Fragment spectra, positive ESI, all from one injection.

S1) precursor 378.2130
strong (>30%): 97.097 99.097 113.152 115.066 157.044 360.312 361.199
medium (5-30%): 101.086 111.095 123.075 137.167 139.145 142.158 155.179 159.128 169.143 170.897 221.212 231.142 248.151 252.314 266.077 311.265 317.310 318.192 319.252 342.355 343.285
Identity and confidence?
Neutral losses: C2H4O2 to 318.192. Low-mass fragments fit 155.179 C11H23+. tR 6.6 min.

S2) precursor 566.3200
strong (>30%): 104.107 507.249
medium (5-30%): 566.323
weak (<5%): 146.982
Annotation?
Neutral losses: C3H9N to 507.249. Peaks explained: 507.249 C25H41NaO7P+, 146.982 C2H5NaO4P+, 104.107 C5H14NO+. Likely the lipid LPC 20:4 (C28H50NO7P, [M+Na]+). tR 6.7 min.

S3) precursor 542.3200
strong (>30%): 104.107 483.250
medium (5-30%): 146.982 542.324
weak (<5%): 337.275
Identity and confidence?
Assigned ions: 483.250 C23H41NaO7P+, 146.982 C2H5NaO4P+, 104.107 C5H14NO+. Ion C26H50NNaO7P+, likely [M+Na]+ of C26H50NO7P; structure open. Likely class: Glycerophospholipids. tR 6.8 min.

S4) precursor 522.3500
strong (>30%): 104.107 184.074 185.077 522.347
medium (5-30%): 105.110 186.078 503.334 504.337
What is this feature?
Low-mass fragments fit 104.107 C5H14NO+. Tentative formulas, best first: C26H49N3NaO6+ (80% of fragment height). tR 6.8 min.

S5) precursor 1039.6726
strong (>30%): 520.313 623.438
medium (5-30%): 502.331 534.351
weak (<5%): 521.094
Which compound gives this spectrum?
Best ion formula, uncertain: C52H101N2O14P2+. A better scan would help confirm this. Some main peaks are unassigned, so the spectrum may be mixed. tR 6.8 min.

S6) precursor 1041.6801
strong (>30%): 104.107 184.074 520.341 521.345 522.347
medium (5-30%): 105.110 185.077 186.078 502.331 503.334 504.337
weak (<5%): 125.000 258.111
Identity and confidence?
Best ion formula, uncertain: C52H101N2O14P2+. The selected precursor is its M+2 isotope peak. tR 6.9 min.

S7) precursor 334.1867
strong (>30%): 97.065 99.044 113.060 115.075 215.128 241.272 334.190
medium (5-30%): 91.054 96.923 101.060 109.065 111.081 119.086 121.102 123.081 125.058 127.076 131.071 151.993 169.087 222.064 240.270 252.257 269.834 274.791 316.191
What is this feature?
Ion C15H28NO7+, likely [M+NH4]+ of C15H24O7; structure open. A better scan would help confirm this. tR 7.1 min.

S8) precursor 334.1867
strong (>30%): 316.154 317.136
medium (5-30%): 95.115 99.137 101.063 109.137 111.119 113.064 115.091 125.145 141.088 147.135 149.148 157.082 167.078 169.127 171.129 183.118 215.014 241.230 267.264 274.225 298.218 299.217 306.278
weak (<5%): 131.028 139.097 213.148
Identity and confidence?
Best ion formula, uncertain: C15H28NO7+. A better scan would help confirm this. Some main peaks are unassigned, so the spectrum may be mixed. tR 7.1 min.

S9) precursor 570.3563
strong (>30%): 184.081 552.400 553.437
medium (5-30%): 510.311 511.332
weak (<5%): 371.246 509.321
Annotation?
Best ion formula, uncertain: C30H53NO7P+. A better scan would help confirm this. Some main peaks are unassigned, so the spectrum may be mixed. tR 7.1 min.

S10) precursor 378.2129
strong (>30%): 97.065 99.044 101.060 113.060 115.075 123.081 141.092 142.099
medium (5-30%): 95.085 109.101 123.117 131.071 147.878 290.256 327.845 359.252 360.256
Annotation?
Best ion formula, uncertain: C17H32NO8+. A better scan would help confirm this. tR 7.2 min.

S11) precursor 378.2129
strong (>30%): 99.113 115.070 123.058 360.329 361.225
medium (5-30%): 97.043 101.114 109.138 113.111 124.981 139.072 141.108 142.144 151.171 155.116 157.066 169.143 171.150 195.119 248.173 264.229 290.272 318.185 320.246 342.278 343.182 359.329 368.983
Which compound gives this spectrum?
Best ion formula, uncertain: C17H32NO8+. A better scan would help confirm this. Some main peaks are unassigned, so the spectrum may be mixed. tR 7.2 min.

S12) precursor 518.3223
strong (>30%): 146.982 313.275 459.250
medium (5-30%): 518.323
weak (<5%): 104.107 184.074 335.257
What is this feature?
Neutral losses: C3H9N to 459.250. Assigned ions: 459.250 C21H41NaO7P+, 313.275 C19H37O3+, 146.982 C2H5NaO4P+. A weak lead: LPC 16:0, C24H50NO7P, [M+Na]+. tR 7.2 min.

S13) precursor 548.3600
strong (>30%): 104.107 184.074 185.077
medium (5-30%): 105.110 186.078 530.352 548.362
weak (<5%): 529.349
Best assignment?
A weak lead: LPC 20:3, C28H52NO7P, [M+H]+. The selected precursor is its M+2 isotope peak. tR 7.3 min.

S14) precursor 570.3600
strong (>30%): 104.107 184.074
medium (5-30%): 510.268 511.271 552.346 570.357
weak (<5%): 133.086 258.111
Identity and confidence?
Low-mass fragments fit 104.107 C5H14NO+. Tentative formulas, best first: C37H48NO4+ (76% of fragment height). tR 7.3 min.

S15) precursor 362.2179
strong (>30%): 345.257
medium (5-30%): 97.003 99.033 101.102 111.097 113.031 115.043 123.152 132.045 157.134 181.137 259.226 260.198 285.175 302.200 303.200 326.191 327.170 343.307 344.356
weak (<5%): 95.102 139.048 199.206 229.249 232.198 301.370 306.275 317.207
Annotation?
Composition C17H32NO7+; not identified further. A better scan would help confirm this. Some main peaks are unassigned, so the spectrum may be mixed. tR 7.5 min.

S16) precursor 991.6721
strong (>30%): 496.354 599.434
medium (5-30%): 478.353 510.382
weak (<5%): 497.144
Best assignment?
Composition C48H101N2O14P2+; not identified further. A better scan would help confirm this. tR 7.5 min.

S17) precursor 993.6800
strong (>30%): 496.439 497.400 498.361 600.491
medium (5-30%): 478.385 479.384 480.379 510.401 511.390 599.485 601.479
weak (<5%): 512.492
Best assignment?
Best ion formula, uncertain: C48H101N2O14P2+. The selected precursor is its M+2 isotope peak. tR 7.6 min.

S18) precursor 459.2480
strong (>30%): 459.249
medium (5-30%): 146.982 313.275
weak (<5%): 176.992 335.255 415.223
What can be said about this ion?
Main product ions: 313.275 C19H37O3+, 146.982 C2H5NaO4P+. [M+Na]+ of C21H41O7P; a weak lead is C=COP(=O)(O)OCC(O)COC(=O)CCCCCCCCCCCCCCC or something close to it. tR 7.6 min.
Ranked candidates for C21H41O7P [M+Na]+: C=COP(=O)(O)OCC(O)COC(=O)CCCCCCCCCCCCCCC 0.25; CCCCCCCCCCCCCCCC(=O)OCC(O)COP1(=O)OCCO1 (in silico) 0.10; something else 0.65

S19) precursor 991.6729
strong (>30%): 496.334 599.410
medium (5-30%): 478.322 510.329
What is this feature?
Composition C48H101N2O14P2+; not identified further. A better scan would help confirm this. tR 7.7 min.

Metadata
Source: Homo sapiens
MS platform: LTQ Velos ETD
Sample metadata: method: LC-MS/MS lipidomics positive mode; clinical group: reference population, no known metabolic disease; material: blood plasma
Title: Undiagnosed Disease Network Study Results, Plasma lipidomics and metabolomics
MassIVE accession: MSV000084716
